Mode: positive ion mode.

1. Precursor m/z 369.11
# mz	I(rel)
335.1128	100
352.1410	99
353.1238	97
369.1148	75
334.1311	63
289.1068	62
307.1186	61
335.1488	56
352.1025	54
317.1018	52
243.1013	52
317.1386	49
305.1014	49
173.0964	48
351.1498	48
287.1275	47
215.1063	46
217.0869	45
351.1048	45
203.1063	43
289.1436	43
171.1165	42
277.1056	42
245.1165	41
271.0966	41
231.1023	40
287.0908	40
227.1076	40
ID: Likely calcium adduct ion: CaC18H21N2O4+. tR 208 s.

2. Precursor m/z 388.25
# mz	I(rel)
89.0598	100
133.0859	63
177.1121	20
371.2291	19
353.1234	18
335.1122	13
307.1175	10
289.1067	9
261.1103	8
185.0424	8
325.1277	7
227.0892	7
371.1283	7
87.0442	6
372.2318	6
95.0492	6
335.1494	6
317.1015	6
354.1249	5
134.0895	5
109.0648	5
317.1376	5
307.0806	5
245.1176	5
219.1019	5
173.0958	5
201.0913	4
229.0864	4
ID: By mass alone: 133.0859 C6H13O3+, 109.0648 C7H9O+, 95.0492 C6H7O+, 89.0598 C4H9O2+, 87.0442 C4H7O2+. Commonly read as 133.0859 (polyethylene glycol unit), 89.0598 (polyethylene glycol unit), though other structures fit. tR 205 s.

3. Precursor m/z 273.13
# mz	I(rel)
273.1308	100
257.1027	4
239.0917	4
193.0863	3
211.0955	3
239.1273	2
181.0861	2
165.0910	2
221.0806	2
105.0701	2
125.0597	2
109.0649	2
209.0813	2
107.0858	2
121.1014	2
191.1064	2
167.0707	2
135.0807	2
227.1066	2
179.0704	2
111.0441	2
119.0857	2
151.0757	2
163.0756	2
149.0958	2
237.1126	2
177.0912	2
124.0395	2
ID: By mass alone: 135.0807 C9H11O+, 121.1014 C9H13+, 119.0857 C9H11+, 109.0649 C7H9O+, 107.0858 C8H11+, 105.0701 C8H9+. tR 210 s.

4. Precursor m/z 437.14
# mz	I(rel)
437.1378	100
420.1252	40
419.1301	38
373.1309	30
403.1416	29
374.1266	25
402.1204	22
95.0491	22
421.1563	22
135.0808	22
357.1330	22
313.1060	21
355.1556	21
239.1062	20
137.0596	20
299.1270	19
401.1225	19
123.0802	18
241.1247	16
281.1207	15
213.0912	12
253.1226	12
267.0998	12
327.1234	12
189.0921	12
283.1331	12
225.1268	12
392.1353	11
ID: By mass alone: 135.0808 C9H11O+, 95.0491 C6H7O+. tR 210 s.

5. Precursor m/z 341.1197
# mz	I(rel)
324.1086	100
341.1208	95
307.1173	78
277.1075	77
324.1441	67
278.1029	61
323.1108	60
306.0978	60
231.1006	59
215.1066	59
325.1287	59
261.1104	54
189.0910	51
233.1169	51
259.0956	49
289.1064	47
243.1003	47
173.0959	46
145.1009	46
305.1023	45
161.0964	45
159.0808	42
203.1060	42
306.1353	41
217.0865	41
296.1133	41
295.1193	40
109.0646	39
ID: Likely calcium adduct ion: CaC14H25N2O3S+. tR 206 s.

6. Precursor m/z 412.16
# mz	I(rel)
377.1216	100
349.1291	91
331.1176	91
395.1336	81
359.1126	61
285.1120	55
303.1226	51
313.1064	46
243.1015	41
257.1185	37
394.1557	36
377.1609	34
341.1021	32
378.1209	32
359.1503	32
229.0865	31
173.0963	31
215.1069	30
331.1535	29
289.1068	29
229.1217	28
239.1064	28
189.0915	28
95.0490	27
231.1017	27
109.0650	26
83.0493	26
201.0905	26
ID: By mass alone: 109.0650 C7H9O+, 83.0493 C5H7O+. tR 207 s.

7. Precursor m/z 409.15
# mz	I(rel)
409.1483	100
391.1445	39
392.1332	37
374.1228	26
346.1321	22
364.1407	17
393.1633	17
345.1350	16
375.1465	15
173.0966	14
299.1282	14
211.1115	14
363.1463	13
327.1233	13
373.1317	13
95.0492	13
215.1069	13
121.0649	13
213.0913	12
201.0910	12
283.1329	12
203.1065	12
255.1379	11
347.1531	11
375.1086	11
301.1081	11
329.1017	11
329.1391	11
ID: By mass alone: 121.0649 C8H9O+, 95.0492 C6H7O+. tR 206 s.

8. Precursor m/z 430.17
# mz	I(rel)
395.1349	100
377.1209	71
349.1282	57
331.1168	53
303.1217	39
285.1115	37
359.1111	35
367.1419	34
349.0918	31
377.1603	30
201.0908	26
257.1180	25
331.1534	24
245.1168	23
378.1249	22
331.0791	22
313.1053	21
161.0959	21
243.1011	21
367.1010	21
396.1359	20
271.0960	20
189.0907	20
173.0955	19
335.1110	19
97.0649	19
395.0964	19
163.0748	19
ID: By mass alone: 97.0649 C6H9O+. tR 208 s.

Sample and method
Source given for the study: environmental samples
Instrument: Q Exactive
Preparation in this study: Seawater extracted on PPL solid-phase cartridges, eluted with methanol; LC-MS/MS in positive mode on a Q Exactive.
Method: positive mode
Material: seawater dissolved organic matter
Extract: PPL solid-phase extraction
Data set: Marine DOM Hawaii K-Bay Survey
